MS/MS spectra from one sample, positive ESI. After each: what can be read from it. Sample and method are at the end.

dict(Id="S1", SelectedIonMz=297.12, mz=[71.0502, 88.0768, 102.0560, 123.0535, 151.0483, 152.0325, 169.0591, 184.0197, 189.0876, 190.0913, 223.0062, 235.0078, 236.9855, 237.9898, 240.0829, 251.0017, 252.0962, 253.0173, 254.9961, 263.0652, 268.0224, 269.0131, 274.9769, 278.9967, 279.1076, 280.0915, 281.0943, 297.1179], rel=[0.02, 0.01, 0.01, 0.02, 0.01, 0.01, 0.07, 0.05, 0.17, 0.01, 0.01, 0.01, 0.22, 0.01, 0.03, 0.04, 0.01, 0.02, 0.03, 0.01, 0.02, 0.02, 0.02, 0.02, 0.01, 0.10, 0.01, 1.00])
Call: Fragments with one fitting formula: 88.0768 C4H10NO+, 71.0502 C4H7O+. Eluted at 12.6 min.

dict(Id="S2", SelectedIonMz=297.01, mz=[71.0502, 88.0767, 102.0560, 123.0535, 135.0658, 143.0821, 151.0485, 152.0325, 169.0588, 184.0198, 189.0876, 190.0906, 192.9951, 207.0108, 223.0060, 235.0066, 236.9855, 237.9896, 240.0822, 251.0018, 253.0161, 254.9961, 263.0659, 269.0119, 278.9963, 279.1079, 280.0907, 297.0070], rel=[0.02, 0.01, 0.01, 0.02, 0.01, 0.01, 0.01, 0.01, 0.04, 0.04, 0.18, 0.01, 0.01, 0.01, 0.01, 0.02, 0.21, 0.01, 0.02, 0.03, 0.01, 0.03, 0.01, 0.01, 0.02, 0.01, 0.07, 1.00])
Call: Fragments with one fitting formula: 71.0502 C4H7O+. Eluted at 12.7 min.

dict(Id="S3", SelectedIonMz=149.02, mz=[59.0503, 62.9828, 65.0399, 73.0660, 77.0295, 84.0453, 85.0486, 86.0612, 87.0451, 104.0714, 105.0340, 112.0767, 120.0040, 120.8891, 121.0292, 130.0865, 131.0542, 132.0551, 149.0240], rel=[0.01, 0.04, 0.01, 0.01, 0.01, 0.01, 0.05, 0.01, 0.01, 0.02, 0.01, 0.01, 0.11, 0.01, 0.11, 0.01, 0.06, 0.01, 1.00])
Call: Unassigned. Eluted at 12.7 min.

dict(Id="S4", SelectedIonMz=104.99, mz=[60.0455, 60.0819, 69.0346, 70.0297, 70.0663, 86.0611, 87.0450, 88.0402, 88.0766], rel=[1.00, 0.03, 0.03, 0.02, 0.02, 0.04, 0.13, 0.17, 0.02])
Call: Not annotated. Eluted at 12.8 min.

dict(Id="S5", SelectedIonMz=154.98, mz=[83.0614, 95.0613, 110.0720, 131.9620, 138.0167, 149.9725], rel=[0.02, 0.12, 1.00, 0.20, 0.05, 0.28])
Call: Reads as inorganic or metal-containing ion. A better scan would help confirm this. Eluted at 12.8 min.

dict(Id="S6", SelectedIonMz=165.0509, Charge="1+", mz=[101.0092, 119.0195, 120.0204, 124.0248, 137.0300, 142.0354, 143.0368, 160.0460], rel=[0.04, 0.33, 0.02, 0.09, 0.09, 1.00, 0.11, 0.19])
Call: Reads as magnesium adduct ion (MgC6H9N2O2+). Eluted at 12.9 min.

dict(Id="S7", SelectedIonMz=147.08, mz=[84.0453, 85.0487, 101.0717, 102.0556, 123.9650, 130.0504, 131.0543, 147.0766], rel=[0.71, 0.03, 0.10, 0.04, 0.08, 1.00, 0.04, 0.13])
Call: No annotation. Eluted at 12.9 min.

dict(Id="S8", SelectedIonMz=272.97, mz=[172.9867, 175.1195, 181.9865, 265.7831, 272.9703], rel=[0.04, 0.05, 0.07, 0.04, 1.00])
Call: Reads as inorganic or metal-containing ion. Eluted at 12.9 min.

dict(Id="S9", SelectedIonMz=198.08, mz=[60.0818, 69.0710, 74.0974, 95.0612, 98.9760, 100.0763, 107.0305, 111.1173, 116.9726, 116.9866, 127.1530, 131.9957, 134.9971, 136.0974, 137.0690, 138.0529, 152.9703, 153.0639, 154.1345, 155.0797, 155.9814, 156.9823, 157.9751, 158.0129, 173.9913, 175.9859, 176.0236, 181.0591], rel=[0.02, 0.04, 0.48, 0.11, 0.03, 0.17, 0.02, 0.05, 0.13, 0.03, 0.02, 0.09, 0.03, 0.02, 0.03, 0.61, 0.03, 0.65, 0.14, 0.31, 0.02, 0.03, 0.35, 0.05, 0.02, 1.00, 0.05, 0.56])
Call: Fragments with one fitting formula: 95.0612 C5H7N2+, 74.0974 C4H12N+. Eluted at 12.9 min.

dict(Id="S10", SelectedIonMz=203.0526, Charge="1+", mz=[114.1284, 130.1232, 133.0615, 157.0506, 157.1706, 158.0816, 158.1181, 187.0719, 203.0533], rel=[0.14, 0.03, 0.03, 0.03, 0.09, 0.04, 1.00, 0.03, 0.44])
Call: Unknown. Eluted at 12.9 min.

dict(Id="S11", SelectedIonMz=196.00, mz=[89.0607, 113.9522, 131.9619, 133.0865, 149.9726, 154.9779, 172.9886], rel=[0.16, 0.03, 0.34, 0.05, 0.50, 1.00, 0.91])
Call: Reads as inorganic or metal-containing ion. Eluted at 13.0 min.

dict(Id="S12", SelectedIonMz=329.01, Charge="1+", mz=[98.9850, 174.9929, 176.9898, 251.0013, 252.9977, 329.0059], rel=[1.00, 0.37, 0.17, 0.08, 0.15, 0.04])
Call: Unassigned. Eluted at 13.0 min.

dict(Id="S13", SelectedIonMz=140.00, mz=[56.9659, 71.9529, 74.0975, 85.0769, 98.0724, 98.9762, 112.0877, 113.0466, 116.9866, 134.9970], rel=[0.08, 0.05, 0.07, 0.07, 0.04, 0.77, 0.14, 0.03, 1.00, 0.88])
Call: Reads as inorganic or metal-containing ion. Eluted at 13.0 min.

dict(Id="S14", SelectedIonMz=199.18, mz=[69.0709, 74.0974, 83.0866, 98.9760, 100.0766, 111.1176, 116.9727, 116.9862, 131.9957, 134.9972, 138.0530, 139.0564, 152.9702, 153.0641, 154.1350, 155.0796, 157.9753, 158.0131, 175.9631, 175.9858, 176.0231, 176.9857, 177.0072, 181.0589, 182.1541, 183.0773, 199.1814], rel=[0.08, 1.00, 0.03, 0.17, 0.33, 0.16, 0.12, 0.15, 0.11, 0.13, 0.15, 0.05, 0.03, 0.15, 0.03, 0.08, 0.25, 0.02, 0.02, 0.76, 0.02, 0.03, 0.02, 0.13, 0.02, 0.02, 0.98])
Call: Fragments with one fitting formula: 111.1176 C8H15+, 100.0766 C5H10NO+, 74.0974 C4H12N+, 69.0709 C5H9+. Eluted at 13.0 min.

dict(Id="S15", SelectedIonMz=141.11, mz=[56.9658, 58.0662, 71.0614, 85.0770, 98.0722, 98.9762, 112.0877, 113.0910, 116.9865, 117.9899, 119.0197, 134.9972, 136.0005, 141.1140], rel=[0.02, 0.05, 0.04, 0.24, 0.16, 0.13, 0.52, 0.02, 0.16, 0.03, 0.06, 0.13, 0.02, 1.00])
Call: Not annotated. Eluted at 13.0 min.

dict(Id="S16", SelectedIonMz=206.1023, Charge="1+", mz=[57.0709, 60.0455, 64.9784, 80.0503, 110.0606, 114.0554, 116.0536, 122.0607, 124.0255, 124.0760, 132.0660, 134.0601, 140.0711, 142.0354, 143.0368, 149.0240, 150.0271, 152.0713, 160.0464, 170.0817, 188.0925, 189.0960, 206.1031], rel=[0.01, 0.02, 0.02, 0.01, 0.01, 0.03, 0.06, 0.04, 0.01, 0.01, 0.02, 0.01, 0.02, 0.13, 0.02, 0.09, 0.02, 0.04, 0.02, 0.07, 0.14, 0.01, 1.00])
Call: Fragments with one fitting formula: 132.0660 C5H10NO3+, 114.0554 C5H8NO2+, 80.0503 C5H6N+, 60.0455 C2H6NO+. Eluted at 13.0 min.

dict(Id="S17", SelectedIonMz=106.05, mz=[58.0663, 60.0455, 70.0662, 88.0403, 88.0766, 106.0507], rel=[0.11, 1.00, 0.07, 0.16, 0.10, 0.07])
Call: Fragments with one fitting formula: 88.0403 C3H6NO2+. Eluted at 13.1 min.

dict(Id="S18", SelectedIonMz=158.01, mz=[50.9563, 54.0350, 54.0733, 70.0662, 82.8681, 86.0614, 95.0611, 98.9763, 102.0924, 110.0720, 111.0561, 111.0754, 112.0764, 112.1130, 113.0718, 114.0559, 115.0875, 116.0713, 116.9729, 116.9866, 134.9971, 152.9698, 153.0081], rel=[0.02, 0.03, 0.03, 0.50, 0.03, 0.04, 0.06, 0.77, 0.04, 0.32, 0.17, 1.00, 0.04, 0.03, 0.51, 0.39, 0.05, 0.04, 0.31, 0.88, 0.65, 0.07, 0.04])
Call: Reads as calcium adduct ion (CaC2H9NO3Na+). Eluted at 13.1 min.

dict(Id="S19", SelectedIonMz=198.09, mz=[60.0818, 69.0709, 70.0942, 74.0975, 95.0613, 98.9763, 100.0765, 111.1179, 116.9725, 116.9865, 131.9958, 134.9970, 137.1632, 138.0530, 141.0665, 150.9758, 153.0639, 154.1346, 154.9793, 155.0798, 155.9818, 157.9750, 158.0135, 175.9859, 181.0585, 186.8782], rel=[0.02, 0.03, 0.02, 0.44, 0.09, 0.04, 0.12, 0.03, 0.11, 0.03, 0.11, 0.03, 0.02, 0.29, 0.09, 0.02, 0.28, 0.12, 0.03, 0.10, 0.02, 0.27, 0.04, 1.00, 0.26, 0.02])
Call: Fragments with one fitting formula: 100.0765 C5H10NO+, 95.0613 C5H7N2+, 74.0975 C4H12N+. Eluted at 13.1 min.

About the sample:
Species: Avena barbata
MS platform: Q Exactive
Preparation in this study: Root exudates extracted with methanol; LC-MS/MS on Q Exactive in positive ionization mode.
Run details: extract: methanol; time: 6 weeks; setting: hydroponic culture; method: positive mode, MS/MS, Q Exactive; material: root exudate
Study: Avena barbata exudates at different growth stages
